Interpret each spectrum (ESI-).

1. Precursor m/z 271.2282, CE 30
59.0135/999 (C2H3O2-),76.9455/75,80.9594/66,
99.0086/92,102.0151/93,116.1331/82,
203.7798/85,271.2282/699 (C16H31O3- (precursor))
Call: Ion formula probably C16H31O3-. Possibly formed in the source. Elutes at 4.9 min.

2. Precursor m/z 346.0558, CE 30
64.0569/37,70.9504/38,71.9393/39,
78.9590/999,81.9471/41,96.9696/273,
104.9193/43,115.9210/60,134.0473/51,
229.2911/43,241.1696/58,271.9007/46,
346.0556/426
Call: Unassigned. Elutes at 5.0 min.

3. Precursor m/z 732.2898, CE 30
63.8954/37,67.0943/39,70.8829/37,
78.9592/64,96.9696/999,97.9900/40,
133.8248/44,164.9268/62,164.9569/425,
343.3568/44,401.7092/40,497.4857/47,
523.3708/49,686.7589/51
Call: Unassigned. Elutes at 5.0 min.

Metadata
MS platform: Thermo Q Exactive Orbitrap
Preparation in this study: Heart tissue (15 mg) extracted with 90% isopropanol, dried, reconstituted in acetonitrile/isopropanol/water with Splash Lipidomix standards. C18 reversed-phase UHPLC, Q Exactive Orbitrap, data-dependent MS/MS, positive and negative mode in separate runs.
Sample: method: negative mode; run type: pooled QC; chromatography: Reversed phase; Imtakt Cadenza CD-C18 (150 x 2.1mm, 3um); treatment: High Fat Diet; genotype: WT
Project: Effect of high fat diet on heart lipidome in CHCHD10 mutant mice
